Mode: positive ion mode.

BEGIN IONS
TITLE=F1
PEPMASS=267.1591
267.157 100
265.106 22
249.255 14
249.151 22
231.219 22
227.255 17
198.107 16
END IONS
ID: Tentative composition C15H23O4+. This scan alone may not settle the call. Elutes at 8.1 min.

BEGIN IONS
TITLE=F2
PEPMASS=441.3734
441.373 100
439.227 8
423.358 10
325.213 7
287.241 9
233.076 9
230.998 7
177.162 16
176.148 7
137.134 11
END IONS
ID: Tentative composition C30H49O2+. Elutes at 8.1 min.

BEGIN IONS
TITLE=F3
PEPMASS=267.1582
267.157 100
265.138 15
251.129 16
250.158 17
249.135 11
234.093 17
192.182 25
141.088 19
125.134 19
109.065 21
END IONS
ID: Tentative composition C15H23O4+. This scan alone may not settle the call. Elutes at 8.1 min.

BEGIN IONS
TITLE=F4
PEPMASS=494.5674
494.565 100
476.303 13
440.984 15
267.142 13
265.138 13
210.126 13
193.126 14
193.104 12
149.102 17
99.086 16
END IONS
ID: Tentative composition C34H72N+. This scan alone may not settle the call. Some main peaks are unassigned, so the spectrum may be mixed. Elutes at 8.2 min.

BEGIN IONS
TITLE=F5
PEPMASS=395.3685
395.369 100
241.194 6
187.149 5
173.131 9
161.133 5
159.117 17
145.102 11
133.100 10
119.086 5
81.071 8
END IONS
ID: Tentative composition C29H47+. (p = 0.54). Elutes at 8.4 min.
Possible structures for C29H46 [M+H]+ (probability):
CCC(C=CC(C)C1CCC2C3CC=C4C=CCCC4(C)C3CCC12C)C(C)C (0.10)
CCC1CCC2(C)C(=CC=C3C2CCC2(C)C3CCC2C(C)C=CCC(C)C)C1 (0.08)
CCC(C=CC(C)C1CCC2C3C=CC45CC4CCC5(C)C3CCC12C)C(C)C (0.07)
none of these (0.75)
Peak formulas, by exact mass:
m/z 81.071 C6H9+
m/z 119.086 C9H11+
m/z 133.100 C10H13+
m/z 145.102 C11H13+
m/z 159.117 C12H15+
m/z 161.133 C12H17+
m/z 173.131 C13H17+
m/z 187.149 C14H19+
m/z 241.194 C18H25+
m/z 395.369 C29H47+ precursor

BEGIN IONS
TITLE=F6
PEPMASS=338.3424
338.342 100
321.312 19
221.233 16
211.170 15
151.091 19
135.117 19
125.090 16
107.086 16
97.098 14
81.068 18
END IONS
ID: Tentative composition C22H44NO+. Elutes at 8.4 min.

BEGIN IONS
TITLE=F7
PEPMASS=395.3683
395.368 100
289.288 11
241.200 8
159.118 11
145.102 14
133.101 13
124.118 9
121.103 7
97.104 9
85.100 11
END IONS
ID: Tentative composition C29H47+. (p = 0.54). Elutes at 8.4 min.
Possible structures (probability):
Ikshusterol, CCC(CCC(C)C1CCC2C3C(O)C=C4CC(O)CCC4(C)C3CCC12C)C(C)C as [M+H-2H2O]+ (0.19)
CC=C(CCC(C)C1CCC2C3CC=C4C=CCCC4(C)C3CCC12C)C(C)C as [M+H]+ (0.08)
CCC(C=CC(C)C1CCC2C3CC=C4CC=CCC4(C)C3CCC12C)C(C)C as [M+H]+ (0.07)
CCC(C=CC(C)C1CCC2C3CC=C4C=CCCC4(C)C3CCC12C)C(C)C as [M+H]+ (0.06)
none of these (0.60)
Peak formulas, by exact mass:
m/z 85.100 C6H13+
m/z 121.103 C9H13+
m/z 133.101 C10H13+
m/z 145.102 C11H13+
m/z 159.118 C12H15+
m/z 289.288 C21H37+
m/z 395.368 C29H47+ precursor

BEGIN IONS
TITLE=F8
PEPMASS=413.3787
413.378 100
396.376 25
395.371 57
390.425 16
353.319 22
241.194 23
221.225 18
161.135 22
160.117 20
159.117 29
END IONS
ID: Tentative composition C29H49O+. Elutes at 8.4 min.

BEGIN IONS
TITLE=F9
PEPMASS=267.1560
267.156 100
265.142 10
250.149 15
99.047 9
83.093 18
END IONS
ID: Tentative composition C15H23O4+. This scan alone may not settle the call. Elutes at 8.5 min.

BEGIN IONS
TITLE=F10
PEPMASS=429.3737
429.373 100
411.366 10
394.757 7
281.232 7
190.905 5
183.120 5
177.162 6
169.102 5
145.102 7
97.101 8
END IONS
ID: Tentative composition C29H49O2+. Elutes at 8.6 min.

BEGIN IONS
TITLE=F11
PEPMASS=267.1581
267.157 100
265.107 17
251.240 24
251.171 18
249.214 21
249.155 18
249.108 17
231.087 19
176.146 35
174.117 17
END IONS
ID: Composition C15H23O4+; not identified further. This scan alone may not settle the call. Some main peaks are unassigned, so the spectrum may be mixed. Elutes at 8.6 min.

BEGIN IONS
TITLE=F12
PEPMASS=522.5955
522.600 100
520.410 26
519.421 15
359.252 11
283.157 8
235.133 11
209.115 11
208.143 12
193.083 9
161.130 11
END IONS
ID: Tentative composition C36H76N+. This scan alone may not settle the call. Elutes at 8.8 min.

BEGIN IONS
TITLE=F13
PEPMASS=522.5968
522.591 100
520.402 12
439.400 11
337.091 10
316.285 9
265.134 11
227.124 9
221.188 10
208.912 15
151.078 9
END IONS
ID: Tentative composition C36H76N+. Elutes at 8.9 min.

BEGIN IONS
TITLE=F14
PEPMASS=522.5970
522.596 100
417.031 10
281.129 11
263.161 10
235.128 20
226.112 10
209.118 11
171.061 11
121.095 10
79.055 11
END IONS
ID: Tentative composition C36H76N+. This scan alone may not settle the call. Elutes at 9.0 min.

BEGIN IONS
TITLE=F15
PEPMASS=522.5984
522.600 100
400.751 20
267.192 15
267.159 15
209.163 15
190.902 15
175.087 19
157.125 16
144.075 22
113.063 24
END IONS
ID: Tentative composition C36H76N+. This scan alone may not settle the call. Some main peaks are unassigned, so the spectrum may be mixed. Elutes at 9.0 min.

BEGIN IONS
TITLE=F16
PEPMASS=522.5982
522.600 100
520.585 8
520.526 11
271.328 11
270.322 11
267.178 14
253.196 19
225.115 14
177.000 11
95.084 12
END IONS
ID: Tentative composition C36H76N+. This scan alone may not settle the call. Elutes at 9.1 min.

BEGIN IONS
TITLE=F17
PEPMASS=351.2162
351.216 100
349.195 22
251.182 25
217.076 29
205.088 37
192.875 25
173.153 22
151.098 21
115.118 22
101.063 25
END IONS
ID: Tentative composition C20H31O5+. Elutes at 9.2 min.

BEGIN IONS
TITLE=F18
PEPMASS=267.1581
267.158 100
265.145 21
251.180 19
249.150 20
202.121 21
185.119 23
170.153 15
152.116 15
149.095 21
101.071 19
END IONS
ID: Tentative composition C15H23O4+. This scan alone may not settle the call. Elutes at 9.2 min.

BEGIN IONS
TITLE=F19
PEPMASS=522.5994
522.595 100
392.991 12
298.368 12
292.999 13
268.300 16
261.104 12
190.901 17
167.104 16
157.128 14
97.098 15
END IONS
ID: Tentative composition C36H76N+. This scan alone may not settle the call. Some main peaks are unassigned, so the spectrum may be mixed. Elutes at 9.2 min.

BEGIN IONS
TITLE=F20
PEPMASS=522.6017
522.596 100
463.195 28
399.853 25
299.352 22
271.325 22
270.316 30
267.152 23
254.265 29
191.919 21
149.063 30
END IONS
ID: Tentative composition C36H76N+. This scan alone may not settle the call. Some main peaks are unassigned, so the spectrum may be mixed. Elutes at 9.3 min.

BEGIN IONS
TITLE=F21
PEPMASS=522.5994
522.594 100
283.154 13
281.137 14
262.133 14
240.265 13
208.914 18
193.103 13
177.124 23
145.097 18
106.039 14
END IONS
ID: Tentative composition C36H76N+. This scan alone may not settle the call. Some main peaks are unassigned, so the spectrum may be mixed. Elutes at 9.3 min.

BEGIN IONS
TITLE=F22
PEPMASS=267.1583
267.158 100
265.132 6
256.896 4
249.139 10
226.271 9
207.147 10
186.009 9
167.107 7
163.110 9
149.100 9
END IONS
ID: Tentative composition C15H23O4+. This scan alone may not settle the call. Elutes at 9.4 min.

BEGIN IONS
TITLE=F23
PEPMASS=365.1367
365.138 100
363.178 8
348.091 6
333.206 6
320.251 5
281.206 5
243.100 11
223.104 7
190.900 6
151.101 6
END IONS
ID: Tentative composition C20H22NaO5+. This ion alone may not settle the call. Elutes at 9.5 min.

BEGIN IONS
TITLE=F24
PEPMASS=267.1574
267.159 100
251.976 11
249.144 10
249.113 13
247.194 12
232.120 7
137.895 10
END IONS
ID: Tentative composition C15H23O4+. This scan alone may not settle the call. Elutes at 9.5 min.

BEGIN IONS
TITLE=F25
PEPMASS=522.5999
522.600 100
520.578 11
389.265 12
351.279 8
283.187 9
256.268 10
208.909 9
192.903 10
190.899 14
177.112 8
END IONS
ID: Tentative composition C36H76N+. This scan alone may not settle the call. Elutes at 9.5 min.

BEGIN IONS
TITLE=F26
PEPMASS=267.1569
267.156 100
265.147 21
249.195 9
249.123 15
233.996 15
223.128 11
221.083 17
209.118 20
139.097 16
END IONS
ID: Tentative composition C13H24NaO4+. This scan alone may not settle the call. Elutes at 9.5 min.

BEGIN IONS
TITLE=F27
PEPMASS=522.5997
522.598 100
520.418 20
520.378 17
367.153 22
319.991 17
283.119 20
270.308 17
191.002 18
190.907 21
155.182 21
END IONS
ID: Tentative composition C36H76N+. This scan alone may not settle the call. Some main peaks are unassigned, so the spectrum may be mixed. Elutes at 9.6 min.

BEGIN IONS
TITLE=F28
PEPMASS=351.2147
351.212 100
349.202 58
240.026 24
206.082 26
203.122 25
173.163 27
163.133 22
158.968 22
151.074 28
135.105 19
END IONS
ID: Fragments with one fitting formula: 163.133 C8H19O3+. Elutes at 9.7 min.

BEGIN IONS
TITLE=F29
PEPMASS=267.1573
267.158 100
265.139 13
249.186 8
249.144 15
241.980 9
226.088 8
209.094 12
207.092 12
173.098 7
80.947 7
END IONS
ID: Tentative composition C13H24NaO4+. This scan alone may not settle the call. Elutes at 9.8 min.

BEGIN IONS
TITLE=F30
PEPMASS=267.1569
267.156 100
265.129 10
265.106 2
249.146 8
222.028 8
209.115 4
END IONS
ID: Tentative composition C13H24NaO4+. This scan alone may not settle the call. Elutes at 9.8 min.

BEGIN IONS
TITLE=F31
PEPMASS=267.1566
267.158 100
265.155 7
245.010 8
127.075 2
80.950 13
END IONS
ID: Tentative composition C13H24NaO4+. This scan alone may not settle the call. Elutes at 9.8 min.

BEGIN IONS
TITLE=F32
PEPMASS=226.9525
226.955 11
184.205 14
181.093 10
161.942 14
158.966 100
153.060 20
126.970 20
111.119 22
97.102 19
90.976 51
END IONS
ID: Reads as salt cluster ion (C3H3O6Na4+). This scan alone may not settle the call. (p = 0.95). Elutes at 10.0 min.

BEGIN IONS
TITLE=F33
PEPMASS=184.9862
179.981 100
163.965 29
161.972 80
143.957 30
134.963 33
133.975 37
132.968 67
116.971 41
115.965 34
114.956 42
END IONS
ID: Reads as inorganic or metal-containing ion. (p = 0.80). Elutes at 10.0 min.

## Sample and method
Mass spectrometer: maXis
Run type: blank
Method: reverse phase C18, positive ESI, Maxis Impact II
Study: Lululemon clothes study
